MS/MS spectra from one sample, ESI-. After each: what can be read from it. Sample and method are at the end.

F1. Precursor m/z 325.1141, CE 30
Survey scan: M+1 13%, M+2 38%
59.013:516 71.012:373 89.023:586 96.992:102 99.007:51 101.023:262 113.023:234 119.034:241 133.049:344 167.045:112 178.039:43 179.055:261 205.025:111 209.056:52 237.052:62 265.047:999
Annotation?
Composition C12H21O10-; not identified further. Elutes at 5.4 min.
Peaks: m/z 179.055 C6H11O6-; m/z 133.049 C5H9O4-; m/z 119.034 C4H7O4-; m/z 113.023 C5H5O3-; m/z 101.023 C4H5O3-; m/z 99.007 C4H3O3-; m/z 96.992 C4HO3-; m/z 89.023 C3H5O3-; m/z 71.012 C3H3O2-; m/z 59.013 C2H3O2-

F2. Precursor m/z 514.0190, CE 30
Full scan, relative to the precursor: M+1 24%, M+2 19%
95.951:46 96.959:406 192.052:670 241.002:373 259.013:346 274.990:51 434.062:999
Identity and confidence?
Tentative composition C16H20NO12S3-. Another ion of the same compound would help confirm this. Elutes at 5.5 min.
Peaks: m/z 192.052 C7H14NOS2-; m/z 96.959 HO4S-

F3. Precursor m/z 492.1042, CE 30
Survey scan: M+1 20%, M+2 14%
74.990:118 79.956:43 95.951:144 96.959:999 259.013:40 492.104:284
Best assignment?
[M-H]- of C16H31NO10S3; probably (Methylsulfinyl)octyl glucosinolate, C[S+]([O-])CCCCCCCCC(=NOS(=O)(=O)O)SC1OC(CO)C(O)C(O)C1O or a near isomer. Likely class: Organooxygen compounds. Elutes at 5.4 min.
Peaks: m/z 492.104 precursor; m/z 96.959 HO4S-; m/z 74.990 C2H3OS-
Chance of each structure for C16H31NO10S3 [M-H]-: 0.34 (Methylsulfinyl)octyl glucosinolate, C[S+]([O-])CCCCCCCCC(=NOS(=O)(=O)O)SC1OC(CO)C(O)C(O)C1O; 0.66 none of these

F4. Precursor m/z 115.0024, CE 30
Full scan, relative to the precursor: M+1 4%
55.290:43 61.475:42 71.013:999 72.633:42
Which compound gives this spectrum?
C4H3O4-; most likely C4H4O4 as [M-H]-. No structure assigned. This scan alone may not settle the call. Elutes at 5.5 min.
Peaks: m/z 71.013 C3H3O2- loss of CO2
Chance of each structure for C4H4O4 [M-H]-: 0.15 Fumaric acid, O=C(O)C=CC(=O)O; 0.09 5,5-dihydroxyfuran-2-one, O=C1C=CC(O)(O)O1; 0.07 2-formyl-3-hydroxyprop-2-enoic acid, O=CC(=CO)C(=O)O; 0.06 3-hydroxy-4-oxobut-2-enoic acid, O=CC(O)=CC(=O)O; 0.63 none of these

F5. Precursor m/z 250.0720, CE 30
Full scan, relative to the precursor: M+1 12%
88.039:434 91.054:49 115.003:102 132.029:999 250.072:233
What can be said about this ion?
Likely Phenylacetylaspartic acid, O=C(O)CC(NC(=O)Cc1ccccc1)C(=O)O (C12H13NO5, [M-H]-). Likely class: Carboxylic acids and derivatives. Elutes at 5.5 min.
Peaks: m/z 250.072 precursor; m/z 132.029 C4H6NO4-; m/z 115.003 C4H3O4-; m/z 91.054 C7H7-; m/z 88.039 C3H6NO2-
Chance of each structure for C12H13NO5 [M-H]-: 0.85 Phenylacetylaspartic acid, O=C(O)CC(NC(=O)Cc1ccccc1)C(=O)O; 0.15 none of these

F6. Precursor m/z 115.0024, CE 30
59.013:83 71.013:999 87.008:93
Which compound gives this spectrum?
C4H3O4-; most likely C4H4O4 as [M-H]-. No structure assigned. This scan alone may not settle the call. Elutes at 5.6 min.
Peaks: m/z 87.008 C3H3O3- loss of CO; m/z 71.013 C3H3O2- loss of CO2; m/z 59.013 C2H3O2- loss of C2O2
Chance of each structure for C4H4O4 [M-H]-: 0.38 Fumaric acid, O=C(O)C=CC(=O)O; 0.04 2-methyl-3-oxooxirane-2-carboxylic acid, CC1(C(=O)O)OC1=O; 0.58 none of these

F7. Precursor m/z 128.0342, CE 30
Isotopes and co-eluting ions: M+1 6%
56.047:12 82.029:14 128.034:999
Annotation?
Tentative composition C5H6NO3-. This scan alone may not settle the call. Elutes at 5.5 min.
Peaks: m/z 128.034 precursor; m/z 82.029 C4H4NO- loss of CH2O2

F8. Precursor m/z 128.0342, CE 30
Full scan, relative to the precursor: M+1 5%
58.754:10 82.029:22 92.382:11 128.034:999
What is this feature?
Composition C5H6NO3-; not identified further. This scan alone may not settle the call. Elutes at 5.3 min.
Peaks: m/z 128.034 precursor; m/z 82.029 C4H4NO- loss of CH2O2

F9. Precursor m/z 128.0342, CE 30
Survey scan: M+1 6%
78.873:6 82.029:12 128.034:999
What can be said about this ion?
Composition C5H6NO3-; not identified further. This scan alone may not settle the call. Elutes at 5.3 min.
Peaks: m/z 128.034 precursor; m/z 82.029 C4H4NO- loss of CH2O2

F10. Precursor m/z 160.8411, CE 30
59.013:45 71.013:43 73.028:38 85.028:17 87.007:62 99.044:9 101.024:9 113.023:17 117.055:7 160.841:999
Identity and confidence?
No confident match or formula. Elutes at 5.2 min.

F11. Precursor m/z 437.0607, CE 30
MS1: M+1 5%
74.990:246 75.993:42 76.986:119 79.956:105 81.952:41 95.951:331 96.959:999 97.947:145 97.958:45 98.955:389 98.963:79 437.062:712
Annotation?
Likely inorganic or metal-containing ion. Elutes at 5.5 min.

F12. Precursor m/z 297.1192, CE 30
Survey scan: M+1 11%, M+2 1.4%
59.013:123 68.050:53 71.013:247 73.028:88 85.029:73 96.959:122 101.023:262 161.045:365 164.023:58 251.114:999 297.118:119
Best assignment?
Composition C11H21O9-; not identified further. Elutes at 5.5 min.

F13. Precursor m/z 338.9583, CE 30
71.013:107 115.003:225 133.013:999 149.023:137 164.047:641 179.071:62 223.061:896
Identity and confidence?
By mass alone: 115.003 C4H3O4-, 71.013 C3H3O2-. Elutes at 5.5 min.

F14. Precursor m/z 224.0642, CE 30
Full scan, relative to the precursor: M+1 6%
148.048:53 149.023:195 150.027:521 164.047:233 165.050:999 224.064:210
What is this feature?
Composition C11H11O5-; not identified further. What was isolated is the M+1 isotope of that ion. Elutes at 5.4 min.

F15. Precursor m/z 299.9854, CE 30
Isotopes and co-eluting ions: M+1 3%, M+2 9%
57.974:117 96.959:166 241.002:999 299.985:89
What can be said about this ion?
Tentative composition C7H10NO8S2-. Elutes at 5.3 min.
Peaks: m/z 299.985 precursor; m/z 241.002 C6H9O8S- loss of CHNS; m/z 96.959 HO4S-; m/z 57.974 CNS-
Chance of each structure for C7H11NO8S2 [M-H]-: 0.11 N#CSC1OC(COS(=O)(=O)O)C(O)C(O)C1O (in silico); 0.89 none of these

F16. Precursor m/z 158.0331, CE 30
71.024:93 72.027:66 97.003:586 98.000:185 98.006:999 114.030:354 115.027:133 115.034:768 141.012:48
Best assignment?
Unknown. The spectrum may be mixed. Elutes at 5.5 min.

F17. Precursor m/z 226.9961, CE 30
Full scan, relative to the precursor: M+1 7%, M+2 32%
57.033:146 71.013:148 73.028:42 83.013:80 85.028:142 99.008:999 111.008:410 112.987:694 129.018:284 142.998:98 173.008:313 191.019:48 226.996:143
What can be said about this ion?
C6H8ClO7-; most likely C6H9ClO7 as [M-H]-. No structure assigned. Elutes at 5.4 min.
Peaks: m/z 226.996 precursor; m/z 191.019 C6H7O7- loss of HCl; m/z 173.008 C6H5O6- loss of H3ClO; m/z 142.998 C5H3O5- loss of CH5ClO2; m/z 129.018 C5H5O4- loss of CH3ClO3; m/z 112.987 C4HO4-; m/z 111.008 C5H3O3-; m/z 99.008 C4H3O3-; m/z 85.028 C4H5O2-; m/z 83.013 C4H3O2-; m/z 73.028 C3H5O2-; m/z 71.013 C3H3O2-; m/z 57.033 C3H5O-
Chance of each structure: 0.08 O=C1OC(C(O)CO)C2(O)OC12O as [M+Cl]-; 0.07 5-[(1S)-1,2-dihydroxyethyl]-4-hydroperoxyoxolane-2,3-dione, O=C1OC(C(O)CO)C(OO)C1=O as [M+Cl]-; 0.06 5-[(1S)-1,2-dihydroxyethyl]-3,3-dihydroxyoxolane-2,4-dione, O=C1OC(C(O)CO)C(=O)C1(O)O as [M+Cl]-; 0.04 O=C(O)C(O)C(O)C(Cl)C(O)C(=O)O as [M-H]- (in silico); 0.75 none of these

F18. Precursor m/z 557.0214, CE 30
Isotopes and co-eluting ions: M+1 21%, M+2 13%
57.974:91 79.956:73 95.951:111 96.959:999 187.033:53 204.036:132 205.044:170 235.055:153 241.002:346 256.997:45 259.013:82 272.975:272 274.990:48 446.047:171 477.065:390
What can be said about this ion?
Tentative composition C17H21N2O13S3-. Elutes at 5.3 min.
Peaks: m/z 204.036 C3H10NO9-; m/z 96.959 HO4S-; m/z 57.974 CNS-
Chance of each structure for C17H22N2O13S3 [M-H]-: 0.15 COn1cc(CC(=NOS(=O)(=O)O)SC2OC(CO)C(O)C(OS(=O)(=O)O)C2O)c2ccccc21 (in silico); 0.85 none of these

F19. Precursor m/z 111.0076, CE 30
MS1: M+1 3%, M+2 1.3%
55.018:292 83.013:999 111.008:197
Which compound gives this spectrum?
C5H3O3-; most likely C5H4O3 as [M-H]-. No structure assigned. This scan alone may not settle the call. Elutes at 5.2 min.
Peaks: m/z 111.008 precursor; m/z 83.013 C4H3O2- loss of CO; m/z 55.018 C3H3O- loss of C2O2
Chance of each structure for C5H4O3 [M-H]-: 0.07 3-hydroxy-2H-pyran-2-one, O=c1occcc1O; 0.03 3-Hydroxy-4H-pyran-4-one, O=c1ccocc1O; 0.90 none of these

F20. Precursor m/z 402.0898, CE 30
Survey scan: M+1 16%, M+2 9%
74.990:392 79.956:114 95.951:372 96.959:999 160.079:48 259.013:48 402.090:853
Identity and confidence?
[M-H]- of C13H25NO9S2; a weak lead is n-Hexyl glucosinolate, CCCCCCC(=NOS(=O)(=O)O)SC1OC(CO)C(O)C(O)C1O or something close to it. Likely class: Organooxygen compounds. Elutes at 5.3 min.
Peaks: m/z 402.090 precursor; m/z 259.013 C6H11O9S-; m/z 160.079 C7H14NOS-; m/z 96.959 HO4S-; m/z 74.990 C2H3OS-
Chance of each structure for C13H25NO9S2 [M-H]-: 0.12 3-Methylpentyl glucosinolate, CCC(C)CCC(=NOS(=O)(=O)O)SC1OC(CO)C(O)C(O)C1O; 0.11 n-Hexyl glucosinolate, CCCCCCC(=NOS(=O)(=O)O)SC1OC(CO)C(O)C(O)C1O; 0.07 4-Methylpentyl glucosinolate, CC(C)CCCC(=NOS(=O)(=O)O)SC1OC(CO)C(O)C(O)C1O; 0.70 none of these

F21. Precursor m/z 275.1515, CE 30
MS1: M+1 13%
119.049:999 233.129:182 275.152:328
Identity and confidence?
Likely Coumaroyl agmatine, NC(N)=NCCCCNC(=O)C=Cc1ccc(O)cc1 (C14H20N4O2, [M-H]-). Likely class: Cinnamic acids and derivatives. Elutes at 5.6 min.
Peaks: m/z 275.152 precursor; m/z 233.129 C13H17N2O2- loss of CH2N2; m/z 119.049 C8H7O-
Chance of each structure for C14H20N4O2 [M-H]-: 0.76 Coumaroyl agmatine, NC(N)=NCCCCNC(=O)C=Cc1ccc(O)cc1; 0.24 none of these

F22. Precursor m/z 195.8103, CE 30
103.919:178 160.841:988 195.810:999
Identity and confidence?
Likely inorganic or metal-containing ion. This scan alone may not settle the call. Elutes at 5.3 min.

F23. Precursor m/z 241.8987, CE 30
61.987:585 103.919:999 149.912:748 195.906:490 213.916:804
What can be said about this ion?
Likely inorganic or metal-containing ion. Elutes at 5.4 min.

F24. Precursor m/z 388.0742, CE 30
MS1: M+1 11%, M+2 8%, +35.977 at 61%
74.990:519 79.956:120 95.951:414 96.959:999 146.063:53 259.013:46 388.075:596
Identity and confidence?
Tentative formulas, best first: C12H22NO9S2- (100% of fragment height). Assuming C12H22NO9S2-: fragment formulas: 146.063 C6H12NOS-, 96.959 HO4S-, 74.990 C2H3OS-. Elutes at 5.5 min.

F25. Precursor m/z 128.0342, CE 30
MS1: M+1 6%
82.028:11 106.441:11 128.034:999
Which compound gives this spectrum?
Tentative composition C5H6NO3-. This scan alone may not settle the call. Elutes at 5.2 min.

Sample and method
Sample origin: Arabidopsis thaliana
MS platform: Thermo Q Exactive HF hybrid Orbitrap
Method: HILIC amide, negative mode
Material: plant tissue
Project: Arabidopsis Nit1 knockout metabolomics
